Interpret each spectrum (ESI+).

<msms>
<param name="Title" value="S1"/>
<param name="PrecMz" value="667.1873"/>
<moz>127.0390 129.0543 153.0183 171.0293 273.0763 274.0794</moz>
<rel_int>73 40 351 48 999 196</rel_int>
<ion>"C6H7O3+" "C6H9O3+" "C7H5O4+" "C7H7O5+" "C15H13O5+" ""</ion>
</msms>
[M+H]+ of C30H34O17; probably 6''-O-Malonylnaringin, CC1OC(OC2C(Oc3cc(O)c4c(c3)OC(c3ccc(O)cc3)CC4=O)OC(COC(=O)CC(=O)O)C(O)C2O)C(O)C(O)C1O or a near isomer. Class: Flavonoids. Eluted at 256 s.
Structure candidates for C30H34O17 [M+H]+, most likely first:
6''-O-Malonylnaringin, CC1OC(OC2C(Oc3cc(O)c4c(c3)OC(c3ccc(O)cc3)CC4=O)OC(COC(=O)CC(=O)O)C(O)C2O)C(O)C(O)C1O (0.72)
something else (0.28)

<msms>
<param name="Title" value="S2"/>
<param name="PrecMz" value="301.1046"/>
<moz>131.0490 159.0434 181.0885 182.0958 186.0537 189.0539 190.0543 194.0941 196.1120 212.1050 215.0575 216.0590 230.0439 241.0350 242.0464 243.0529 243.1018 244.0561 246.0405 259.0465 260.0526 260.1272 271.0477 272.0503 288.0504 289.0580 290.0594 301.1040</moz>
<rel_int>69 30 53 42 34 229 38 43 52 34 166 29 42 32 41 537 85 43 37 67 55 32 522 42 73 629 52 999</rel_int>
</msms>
Reads as metal adduct ion. Eluted at 260 s.

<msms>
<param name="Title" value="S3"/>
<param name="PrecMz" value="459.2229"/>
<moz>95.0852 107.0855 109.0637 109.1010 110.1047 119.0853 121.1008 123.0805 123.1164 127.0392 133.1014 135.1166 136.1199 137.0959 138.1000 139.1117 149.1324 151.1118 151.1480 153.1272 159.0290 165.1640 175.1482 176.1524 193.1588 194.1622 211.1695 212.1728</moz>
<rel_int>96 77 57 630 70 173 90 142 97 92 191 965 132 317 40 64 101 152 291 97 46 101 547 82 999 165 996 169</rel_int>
<ion>"C7H11+" "C8H11+" "" "C8H13+" "" "C9H11+" "C9H13+" "C8H11O+" "C9H15+" "C6H7O3+" "C10H13+" "C10H15+" "" "C9H13O+" "" "C9H15O+" "C11H17+" "C10H15O+" "C11H19+" "C10H17O+" "C6H7O5+" "C12H21+" "C13H19+" "" "C13H21O+" "" "C13H23O2+" ""</ion>
</msms>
[M+H]+ of C22H34O10; a weak lead is CC1=CC(=O)CC(C)(C)C1CCC(C)OC1OC(COC(=O)CC(=O)O)C(O)C(O)C1O or something close to it. Class: Fatty Acyls. Eluted at 262 s.
Structure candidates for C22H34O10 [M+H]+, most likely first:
CC1=CC(=O)CC(C)(C)C1CCC(C)OC1OC(COC(=O)CC(=O)O)C(O)C(O)C1O (0.68)
something else (0.32)

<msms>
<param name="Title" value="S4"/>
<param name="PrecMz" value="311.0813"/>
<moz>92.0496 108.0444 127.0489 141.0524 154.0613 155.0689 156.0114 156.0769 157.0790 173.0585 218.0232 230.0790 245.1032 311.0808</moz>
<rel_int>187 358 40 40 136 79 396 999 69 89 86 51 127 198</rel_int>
<ion>"C6H6N+ from *c1ccc(N)cc1" "C6H6NO+" "" "" "C6H8N3O2+ from *Nc1cc(OC)nc(OC)n1" "" "C6H6NO2S+ from *S(=O)(=O)c1ccc(N)cc1" "C6H10N3O2+ from *Nc1cc(OC)nc(OC)n1" "" "" "C6H8N3O4S+ from *S(=O)(=O)Nc1cc(OC)nc(OC)n1" "" "C12H13N4O2+" "precursor"</ion>
</msms>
[M+H]+ of C12H14N4O4S, probably Sulfadimethoxine, COc1cc(NS(=O)(=O)c2ccc(N)cc2)nc(OC)n1. Class: Benzene and substituted derivatives. Eluted at 262 s.
Structure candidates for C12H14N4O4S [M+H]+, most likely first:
Sulfadimethoxine, COc1cc(NS(=O)(=O)c2ccc(N)cc2)nc(OC)n1 (0.79)
sulphamoprine, COc1cc(OC)nc(NS(=O)(=O)c2ccc(N)cc2)n1 (0.09)
Sulfadoxine, COc1ncnc(NS(=O)(=O)c2ccc(N)cc2)c1OC (0.05)
something else (0.07)

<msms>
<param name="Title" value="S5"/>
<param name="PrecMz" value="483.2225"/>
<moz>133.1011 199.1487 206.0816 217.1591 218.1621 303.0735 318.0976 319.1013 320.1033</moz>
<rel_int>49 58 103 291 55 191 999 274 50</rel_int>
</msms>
The ion is C24H35O10+. This scan alone may not settle the call. Eluted at 263 s.

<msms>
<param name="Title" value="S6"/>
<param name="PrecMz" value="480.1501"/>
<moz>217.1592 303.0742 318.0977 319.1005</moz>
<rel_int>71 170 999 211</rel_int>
<ion>"C15H21O+" "C15H13NO6+•" "C16H16NO6+" ""</ion>
</msms>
Ion C22H26NO11+, likely [M+H]+ of C22H25NO11; structure open. Class: Quinolines and derivatives. Eluted at 264 s.

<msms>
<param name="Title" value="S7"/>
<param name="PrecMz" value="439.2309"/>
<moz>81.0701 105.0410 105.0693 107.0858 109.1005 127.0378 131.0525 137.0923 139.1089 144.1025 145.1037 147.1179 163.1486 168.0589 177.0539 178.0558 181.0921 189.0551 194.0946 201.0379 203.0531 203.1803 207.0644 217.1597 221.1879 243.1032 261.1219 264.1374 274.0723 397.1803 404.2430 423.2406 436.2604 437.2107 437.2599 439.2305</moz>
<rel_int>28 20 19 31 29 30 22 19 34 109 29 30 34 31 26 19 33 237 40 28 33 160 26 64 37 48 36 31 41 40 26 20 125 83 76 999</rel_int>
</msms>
Best ion formula, uncertain: C21H36NaO8+. Eluted at 265 s.

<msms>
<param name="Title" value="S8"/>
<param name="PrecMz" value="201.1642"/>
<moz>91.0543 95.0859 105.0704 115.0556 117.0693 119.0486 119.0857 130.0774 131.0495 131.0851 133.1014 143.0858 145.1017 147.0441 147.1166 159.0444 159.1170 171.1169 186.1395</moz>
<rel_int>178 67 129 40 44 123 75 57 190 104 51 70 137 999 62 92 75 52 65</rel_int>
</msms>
The ion is C15H21+. Much of the strong signal is not assigned to this ion. Eluted at 266 s.

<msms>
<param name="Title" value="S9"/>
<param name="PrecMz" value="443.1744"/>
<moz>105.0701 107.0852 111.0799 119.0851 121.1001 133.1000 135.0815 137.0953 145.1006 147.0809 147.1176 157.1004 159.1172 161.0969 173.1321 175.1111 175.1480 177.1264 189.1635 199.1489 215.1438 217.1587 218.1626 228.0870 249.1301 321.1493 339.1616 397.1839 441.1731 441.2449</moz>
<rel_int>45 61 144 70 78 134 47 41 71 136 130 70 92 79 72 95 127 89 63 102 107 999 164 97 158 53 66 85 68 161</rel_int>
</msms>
Fragments with one fitting formula: 173.1321 C13H17+, 159.1172 C12H15+, 145.1006 C11H13+, 119.0851 C9H11+, 107.0852 C8H11+. Eluted at 268 s.

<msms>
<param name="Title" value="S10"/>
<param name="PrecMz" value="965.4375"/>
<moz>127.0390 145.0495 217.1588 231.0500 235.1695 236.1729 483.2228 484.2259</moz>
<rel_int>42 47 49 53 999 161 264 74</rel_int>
<ion>"C6H7O3+" "C6H9O4+" "C15H21O+" "C9H11O7+" "C15H23O2+" "" "C24H35O10+" ""</ion>
</msms>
Ion C48H69O20+, likely [2M+H]+ of C24H34O10; structure open. Another ion of the same compound would help confirm this. Eluted at 269 s.

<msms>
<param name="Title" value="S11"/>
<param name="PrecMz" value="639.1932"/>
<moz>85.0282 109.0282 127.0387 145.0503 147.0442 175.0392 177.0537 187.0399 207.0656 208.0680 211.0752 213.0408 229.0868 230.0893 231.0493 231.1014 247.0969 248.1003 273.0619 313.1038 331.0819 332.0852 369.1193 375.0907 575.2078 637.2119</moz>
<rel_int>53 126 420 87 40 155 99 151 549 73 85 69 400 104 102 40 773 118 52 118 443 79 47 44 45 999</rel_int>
<ion>"C4H5O2+" "C6H5O2+" "C6H7O3+" "C6H9O4+" "C9H7O2+" "C10H7O3+" "C10H9O3+" "C11H7O3+" "C11H11O4+" "" "C14H11O2+" "" "C14H13O3+" "" "C9H11O7+" "C14H15O3+" "C14H15O4+" "" "" "" "C17H15O7+" "" "C17H21O9+" "C15H19O11+" "" ""</ion>
</msms>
Best ion formula, uncertain: C29H35O16+. Eluted at 271 s.

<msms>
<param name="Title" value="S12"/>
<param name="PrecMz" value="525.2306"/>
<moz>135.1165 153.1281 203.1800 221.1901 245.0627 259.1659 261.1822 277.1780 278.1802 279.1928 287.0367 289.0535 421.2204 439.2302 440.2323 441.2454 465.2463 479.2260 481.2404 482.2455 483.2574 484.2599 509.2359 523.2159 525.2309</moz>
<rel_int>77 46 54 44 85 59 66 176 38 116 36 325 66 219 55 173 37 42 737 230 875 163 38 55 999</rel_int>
<ion>"C10H15+" "C10H17O+" "C15H23+" "C15H25O+" "C8H14NaO7+" "C15H24NaO2+" "C15H26NaO2+" "C15H26NaO3+" "" "C15H28NaO3+" "C9H12NaO9+" "C9H14NaO9+" "" "C21H36NaO8+" "" "C21H38NaO8+" "" "C23H36NaO9+" "C23H38NaO9+" "" "" "" "" "" "precursor"</ion>
</msms>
Ion C24H38NaO11+, likely [M+Na]+ of C24H38O11; structure open. Eluted at 274 s.

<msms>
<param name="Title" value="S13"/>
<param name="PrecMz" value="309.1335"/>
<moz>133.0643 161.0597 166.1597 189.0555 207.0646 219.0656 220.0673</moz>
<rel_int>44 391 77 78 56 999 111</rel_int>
<ion>"C9H9O+" "C10H9O2+" "" "C11H9O3+" "C11H11O4+" "C12H11O4+" ""</ion>
</msms>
[M+H]+ of C16H20O6; best candidate, uncertain: Isomexoticin, COc1cc(OC)c2ccc(=O)oc2c1CC(O)C(C)(C)O. Class: Coumarins and derivatives. Eluted at 281 s.
Structure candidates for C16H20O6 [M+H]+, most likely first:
Isomexoticin, COc1cc(OC)c2ccc(=O)oc2c1CC(O)C(C)(C)O (0.61)
something else (0.39)

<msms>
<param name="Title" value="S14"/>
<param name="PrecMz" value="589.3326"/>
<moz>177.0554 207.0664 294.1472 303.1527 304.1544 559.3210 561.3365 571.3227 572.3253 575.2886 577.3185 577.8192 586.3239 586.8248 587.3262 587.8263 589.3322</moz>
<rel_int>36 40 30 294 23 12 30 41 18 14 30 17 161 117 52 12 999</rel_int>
<ion>"C10H9O3+" "C12H7N4+" "" "" "" "C26H44N6NaO6+" "C26H46N6NaO6+" "C27H44N6NaO6+" "" "" "" "" "" "" "" "" "precursor"</ion>
</msms>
Best ion formula, uncertain: C27H46N6NaO7+. Eluted at 284 s.

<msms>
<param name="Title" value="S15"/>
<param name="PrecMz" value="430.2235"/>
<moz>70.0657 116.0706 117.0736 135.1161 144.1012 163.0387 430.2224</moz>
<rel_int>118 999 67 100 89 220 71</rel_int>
<ion>"C4H8N+" "C5H10NO2+" "" "C10H15+" "C7H14NO2+" "C9H7O3+" "precursor"</ion>
</msms>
Ion C24H32NO6+, likely [M+H]+ of C24H31NO6; structure open. Class: Carboxylic acids and derivatives. Eluted at 287 s.

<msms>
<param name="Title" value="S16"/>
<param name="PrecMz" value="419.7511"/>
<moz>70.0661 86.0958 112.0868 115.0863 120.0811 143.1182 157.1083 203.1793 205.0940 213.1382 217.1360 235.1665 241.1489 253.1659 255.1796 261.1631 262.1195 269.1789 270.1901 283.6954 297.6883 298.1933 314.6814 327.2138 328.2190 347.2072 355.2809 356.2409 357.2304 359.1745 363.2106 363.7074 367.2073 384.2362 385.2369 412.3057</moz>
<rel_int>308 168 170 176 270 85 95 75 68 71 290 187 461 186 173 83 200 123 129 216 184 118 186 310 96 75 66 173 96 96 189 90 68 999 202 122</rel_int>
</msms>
Fragments with one fitting formula: 157.1083 C6H13N4O+, 143.1182 C7H15N2O+, 120.0811 C8H10N+, 115.0863 C5H11N2O+, 112.0868 C5H10N3+, 86.0958 C5H12N+. Commonly read as 120.0811 (phenylalanine immonium), 86.0958 (leucine or isoleucine immonium), though other structures fit. Eluted at 289 s.

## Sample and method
Source given for the study: food metagenome
MS platform: maXis
This injection: method: dilution 1x; extract: ethanol
Data set: GFOP - Food - Plate16 fruit/veg
Keywords: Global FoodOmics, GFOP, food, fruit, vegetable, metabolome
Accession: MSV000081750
